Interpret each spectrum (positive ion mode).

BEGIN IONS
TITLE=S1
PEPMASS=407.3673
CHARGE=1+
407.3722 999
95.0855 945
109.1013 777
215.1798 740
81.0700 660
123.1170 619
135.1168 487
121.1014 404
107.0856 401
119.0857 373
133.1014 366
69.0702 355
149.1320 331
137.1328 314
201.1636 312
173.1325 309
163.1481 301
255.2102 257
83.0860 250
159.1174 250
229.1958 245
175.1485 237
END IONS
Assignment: Tentative formulas, best first: C30H47+ (score 0.89, explains 100%). Assuming C30H47+: fragment formulas: 255.2102 C19H27+, 229.1958 C17H25+, 215.1798 C16H23+, 201.1636 C15H21+, 175.1485 C13H19+, 173.1325 C13H17+, 163.1481 C12H19+, 149.1320 C11H17+, 137.1328 C10H17+, 135.1168 C10H15+, 123.1170 C9H15+, 119.0857 C9H11+, 109.1013 C8H13+, 107.0856 C8H11+, 95.0855 C7H11+, 83.0860 C6H11+, 81.0700 C6H9+, 69.0702 C5H9+. It comes off at 5.9 min.

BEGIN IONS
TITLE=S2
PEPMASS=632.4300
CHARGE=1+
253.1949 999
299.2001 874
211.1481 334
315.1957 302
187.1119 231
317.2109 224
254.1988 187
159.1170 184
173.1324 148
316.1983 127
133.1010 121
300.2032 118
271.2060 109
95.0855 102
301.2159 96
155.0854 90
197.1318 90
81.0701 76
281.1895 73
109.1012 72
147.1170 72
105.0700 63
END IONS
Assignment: Ion formula probably C40H58NO5+. Another ion of the same compound would help confirm this. Estimated probability 0.89. It comes off at 5.9 min.
Fragment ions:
81.0701: C6H9+
95.0855: C7H11+
105.0700: C8H9+
109.1012: C8H13+
155.0854: C12H11+
173.1324: C13H17+
187.1119: C13H15O+
197.1318: C15H17+
211.1481: C16H19+
253.1949: C19H25+
271.2060: C19H27O+
281.1895: C20H25O+
299.2001: C20H27O2+
301.2159: C20H29O2+
315.1957: C20H27O3+
317.2109: C20H29O3+

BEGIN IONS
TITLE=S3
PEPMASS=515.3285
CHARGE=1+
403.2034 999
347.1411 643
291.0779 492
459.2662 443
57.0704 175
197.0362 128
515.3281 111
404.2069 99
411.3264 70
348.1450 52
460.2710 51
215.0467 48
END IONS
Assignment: Likely formula C31H47O4P ([M+H]+, ion C31H48O4P+). Estimated probability 0.88. It comes off at 5.9 min.
Fragment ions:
57.0704: C4H9+
197.0362: C9H10O3P+
215.0467: C9H12O4P+
291.0779: C15H16O4P+
347.1411: C19H24O4P+
403.2034: C23H32O4P+
459.2662: C27H40O4P+ (loss of C4H8)
515.3281: C31H48O4P+ precursor
Structure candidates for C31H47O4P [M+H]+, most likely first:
CC(=O)CP(=O)(Oc1ccc(C(C)(C)C)cc1C(C)(C)C)Oc1ccc(C(C)(C)C)cc1C(C)(C)C (in silico) 0.06
CC(C)(C)c1cc2c(c(C(C)(C)C)c1)OP(=O)(O)Oc1c(cc(C(C)(C)C)cc1C(C)(C)C)CCC2 0.06
not listed 0.88

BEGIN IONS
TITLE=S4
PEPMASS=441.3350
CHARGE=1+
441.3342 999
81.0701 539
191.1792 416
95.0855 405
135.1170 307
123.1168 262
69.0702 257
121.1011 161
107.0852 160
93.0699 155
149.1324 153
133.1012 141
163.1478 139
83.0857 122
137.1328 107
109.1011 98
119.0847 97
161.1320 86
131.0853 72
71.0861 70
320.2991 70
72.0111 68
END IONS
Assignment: Ion formula probably C29H45O3+. Another ion of the same compound would help confirm this. Estimated probability 0.68. It comes off at 6.1 min.
Fragment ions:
69.0702: C5H9+
71.0861: C5H11+
81.0701: C6H9+
83.0857: C6H11+
93.0699: C7H9+
95.0855: C7H11+
107.0852: C8H11+
109.1011: C8H13+
119.0847: C9H11+
123.1168: C9H15+
135.1170: C10H15+
137.1328: C10H17+
149.1324: C11H17+
161.1320: C12H17+
163.1478: C12H19+
191.1792: C14H23+
441.3342: C29H45O3+ precursor

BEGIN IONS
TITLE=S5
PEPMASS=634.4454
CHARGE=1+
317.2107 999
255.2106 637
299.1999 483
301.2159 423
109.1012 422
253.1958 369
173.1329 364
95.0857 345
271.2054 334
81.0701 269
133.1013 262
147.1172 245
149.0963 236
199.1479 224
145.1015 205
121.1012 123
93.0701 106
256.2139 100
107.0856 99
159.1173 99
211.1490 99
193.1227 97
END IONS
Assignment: Ion formula probably C40H60NO5+. Another ion of the same compound would help confirm this. Estimated probability 0.74. It comes off at 6.1 min.
Fragment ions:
81.0701: C6H9+
93.0701: C7H9+
95.0857: C7H11+
107.0856: C8H11+
109.1012: C8H13+
149.0963: C10H13O+
173.1329: C13H17+
193.1227: C12H17O2+
199.1479: C15H19+
211.1490: C16H19+
253.1958: C19H25+
255.2106: C19H27+
271.2054: C19H27O+
299.1999: C20H27O2+
301.2159: C20H29O2+
317.2107: C20H29O3+

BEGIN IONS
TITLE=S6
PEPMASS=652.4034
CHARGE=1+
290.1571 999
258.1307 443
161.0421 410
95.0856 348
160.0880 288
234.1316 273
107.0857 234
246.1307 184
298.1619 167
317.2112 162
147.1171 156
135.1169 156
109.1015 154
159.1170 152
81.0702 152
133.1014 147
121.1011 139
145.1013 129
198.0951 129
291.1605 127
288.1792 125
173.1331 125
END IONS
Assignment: Small ions: 173.1331 C13H17+, 135.1169 C10H15+, 109.1015 C8H13+, 107.0857 C8H11+, 95.0856 C7H11+, 81.0702 C6H9+. It comes off at 6.1 min.

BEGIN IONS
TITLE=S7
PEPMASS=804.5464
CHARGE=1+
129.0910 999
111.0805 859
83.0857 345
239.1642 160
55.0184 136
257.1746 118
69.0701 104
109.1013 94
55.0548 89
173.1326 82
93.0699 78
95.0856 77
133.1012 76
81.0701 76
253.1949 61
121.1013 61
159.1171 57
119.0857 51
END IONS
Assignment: Small ions: 173.1326 C13H17+, 119.0857 C9H11+, 111.0805 C7H11O+, 109.1013 C8H13+, 95.0856 C7H11+, 93.0699 C7H9+, 83.0857 C6H11+, 81.0701 C6H9+, 69.0701 C5H9+, 55.0548 C4H7+, 55.0184 C3H3O+. It comes off at 5.8 min.

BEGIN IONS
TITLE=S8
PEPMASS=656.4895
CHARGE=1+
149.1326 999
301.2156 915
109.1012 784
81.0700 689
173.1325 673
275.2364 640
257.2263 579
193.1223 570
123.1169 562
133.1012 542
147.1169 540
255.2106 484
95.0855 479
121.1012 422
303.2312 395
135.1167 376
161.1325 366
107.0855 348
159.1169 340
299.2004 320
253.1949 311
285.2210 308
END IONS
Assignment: Tentative formulas, best first: C40H66NO6+ (score 0.57, explains 100%). Assuming C40H66NO6+: assigned ions: 303.2312 C20H31O2+, 301.2156 C20H29O2+, 299.2004 C20H27O2+, 285.2210 C20H29O+, 275.2364 C19H31O+, 257.2263 C19H29+, 255.2106 C19H27+, 253.1949 C19H25+, 193.1223 C12H17O2+, 173.1325 C13H17+, 161.1325 C12H17+, 149.1326 C11H17+, 135.1167 C10H15+, 123.1169 C9H15+, 109.1012 C8H13+, 107.0855 C8H11+, 95.0855 C7H11+, 81.0700 C6H9+. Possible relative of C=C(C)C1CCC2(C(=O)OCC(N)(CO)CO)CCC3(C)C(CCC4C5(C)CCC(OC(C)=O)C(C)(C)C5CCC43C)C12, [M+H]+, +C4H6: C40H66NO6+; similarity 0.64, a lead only. It comes off at 5.9 min.

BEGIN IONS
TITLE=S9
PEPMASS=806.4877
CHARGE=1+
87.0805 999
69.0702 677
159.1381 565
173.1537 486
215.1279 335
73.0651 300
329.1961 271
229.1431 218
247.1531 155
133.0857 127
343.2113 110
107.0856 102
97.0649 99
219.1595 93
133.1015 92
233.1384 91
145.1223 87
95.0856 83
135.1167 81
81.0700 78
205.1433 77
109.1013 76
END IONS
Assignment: Small ions: 159.1381 C9H19O2+, 135.1167 C10H15+, 109.1013 C8H13+, 107.0856 C8H11+, 97.0649 C6H9O+, 95.0856 C7H11+, 87.0805 C5H11O+, 81.0700 C6H9+, 73.0651 C4H9O+, 69.0702 C5H9+. It comes off at 5.8 min.

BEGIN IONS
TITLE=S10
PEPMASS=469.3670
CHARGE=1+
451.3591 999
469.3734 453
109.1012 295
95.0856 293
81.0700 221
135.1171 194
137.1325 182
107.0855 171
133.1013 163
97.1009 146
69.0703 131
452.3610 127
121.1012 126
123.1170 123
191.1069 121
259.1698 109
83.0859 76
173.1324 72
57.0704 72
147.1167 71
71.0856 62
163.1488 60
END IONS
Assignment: Ion formula probably C31H49O3+. This scan alone may not settle the call. Estimated probability 0.75. It comes off at 6.0 min.
Fragment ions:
57.0704: C4H9+
69.0703: C5H9+
71.0856: C5H11+
81.0700: C6H9+
83.0859: C6H11+
95.0856: C7H11+
97.1009: C7H13+
107.0855: C8H11+
109.1012: C8H13+
123.1170: C9H15+
135.1171: C10H15+
137.1325: C10H17+
163.1488: C12H19+
173.1324: C13H17+
191.1069: C12H15O2+
259.1698: C17H23O2+
451.3591: C31H47O2+ (loss of H2O)
469.3734: C31H49O3+ precursor

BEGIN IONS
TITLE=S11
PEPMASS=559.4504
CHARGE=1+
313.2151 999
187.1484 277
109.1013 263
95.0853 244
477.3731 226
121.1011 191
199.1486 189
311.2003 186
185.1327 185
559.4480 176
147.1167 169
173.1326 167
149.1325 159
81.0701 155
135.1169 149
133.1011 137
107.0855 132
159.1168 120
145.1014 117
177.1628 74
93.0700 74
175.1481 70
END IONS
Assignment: Tentative formulas, best first: C39H59O2+ (score 0.83, explains 97%). Assuming C39H59O2+: peaks explained: 477.3731 C33H49O2+, 313.2151 C21H29O2+, 311.2003 C21H27O2+, 199.1486 C15H19+, 187.1484 C14H19+, 185.1327 C14H17+, 175.1481 C13H19+, 173.1326 C13H17+, 149.1325 C11H17+, 135.1169 C10H15+, 109.1013 C8H13+, 107.0855 C8H11+, 95.0853 C7H11+, 93.0700 C7H9+, 81.0701 C6H9+. It comes off at 6.1 min.

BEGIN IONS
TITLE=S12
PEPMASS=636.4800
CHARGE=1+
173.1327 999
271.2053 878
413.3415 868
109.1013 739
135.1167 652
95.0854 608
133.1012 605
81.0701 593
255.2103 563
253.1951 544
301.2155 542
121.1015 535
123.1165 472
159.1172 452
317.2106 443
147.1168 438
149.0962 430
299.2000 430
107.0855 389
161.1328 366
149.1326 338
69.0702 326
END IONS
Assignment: Small ions: 173.1327 C13H17+, 161.1328 C12H17+, 149.1326 C11H17+, 149.0962 C10H13O+, 135.1167 C10H15+, 123.1165 C9H15+, 109.1013 C8H13+, 107.0855 C8H11+, 95.0854 C7H11+, 81.0701 C6H9+, 69.0702 C5H9+. Tentative formulas, best first: C37H66NO7+ (score 0.24, explains 100%). It comes off at 5.9 min.

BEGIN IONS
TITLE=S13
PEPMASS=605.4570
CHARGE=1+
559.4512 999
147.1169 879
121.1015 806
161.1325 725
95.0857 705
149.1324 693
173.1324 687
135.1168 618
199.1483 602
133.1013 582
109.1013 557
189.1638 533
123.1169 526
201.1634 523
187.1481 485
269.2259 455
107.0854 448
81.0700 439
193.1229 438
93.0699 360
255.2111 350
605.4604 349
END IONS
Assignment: Ion formula probably C40H61O4+. Estimated probability 0.59. It comes off at 6.1 min.
Fragment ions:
81.0700: C6H9+
93.0699: C7H9+
95.0857: C7H11+
107.0854: C8H11+
109.1013: C8H13+
123.1169: C9H15+
135.1168: C10H15+
149.1324: C11H17+
161.1325: C12H17+
173.1324: C13H17+
187.1481: C14H19+
189.1638: C14H21+
193.1229: C12H17O2+
199.1483: C15H19+
201.1634: C15H21+
255.2111: C19H27+
269.2259: C20H29+
559.4512: C39H59O2+ (loss of CH2O2)
605.4604: C40H61O4+ precursor

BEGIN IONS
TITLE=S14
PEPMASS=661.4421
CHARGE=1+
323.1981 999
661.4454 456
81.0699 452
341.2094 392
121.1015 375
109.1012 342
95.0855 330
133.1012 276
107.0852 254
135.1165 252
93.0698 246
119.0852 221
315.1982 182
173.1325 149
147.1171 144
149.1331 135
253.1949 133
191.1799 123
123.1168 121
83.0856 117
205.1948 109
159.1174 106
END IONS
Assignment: Small ions: 173.1325 C13H17+, 149.1331 C11H17+, 135.1165 C10H15+, 123.1168 C9H15+, 119.0852 C9H11+, 109.1012 C8H13+, 107.0852 C8H11+, 95.0855 C7H11+, 93.0698 C7H9+, 83.0856 C6H11+, 81.0699 C6H9+. It comes off at 5.9 min.

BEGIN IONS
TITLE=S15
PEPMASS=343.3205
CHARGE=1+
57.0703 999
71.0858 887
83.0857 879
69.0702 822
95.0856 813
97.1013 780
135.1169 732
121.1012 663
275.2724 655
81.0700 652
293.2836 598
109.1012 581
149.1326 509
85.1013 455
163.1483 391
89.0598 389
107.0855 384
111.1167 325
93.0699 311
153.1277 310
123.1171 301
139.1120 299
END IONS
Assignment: Likely formula C21H42O3 ([M+H]+, ion C21H43O3+). Likely class: Fatty Acyls. Estimated probability 0.99. It comes off at 5.8 min.
Fragment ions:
57.0703: C4H9+
69.0702: C5H9+
71.0858: C5H11+
81.0700: C6H9+
83.0857: C6H11+
85.1013: C6H13+
93.0699: C7H9+
95.0856: C7H11+
97.1013: C7H13+
107.0855: C8H11+
109.1012: C8H13+
111.1167: C8H15+
123.1171: C9H15+
135.1169: C10H15+
139.1120: C9H15O+
149.1326: C11H17+
153.1277: C10H17O+
163.1483: C12H19+
275.2724: C20H35+ (loss of CH8O3)
293.2836: C20H37O+ (loss of CH6O2)
Structure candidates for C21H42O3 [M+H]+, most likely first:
methyl 14-hydroxyicosanoate, CCCCCCC(O)CCCCCCCCCCCCC(=O)OC 0.10
methyl 11-hydroxyicosanoate, CCCCCCCCCC(O)CCCCCCCCCC(=O)OC 0.07
methyl 15-hydroxyicosanoate, CCCCCC(O)CCCCCCCCCCCCCC(=O)OC 0.05
methyl 12-hydroxyicosanoate, CCCCCCCCC(O)CCCCCCCCCCC(=O)OC 0.04
Methyl 20-hydroxyeicosanoate, COC(=O)CCCCCCCCCCCCCCCCCCCO 0.04
not listed 0.70

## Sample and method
Source given for the study: environmental samples
Instrument: Q Exactive
Preparation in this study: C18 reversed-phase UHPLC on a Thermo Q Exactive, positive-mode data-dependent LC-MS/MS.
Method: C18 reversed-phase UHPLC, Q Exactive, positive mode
Dataset: EMP 500 Metabolomics
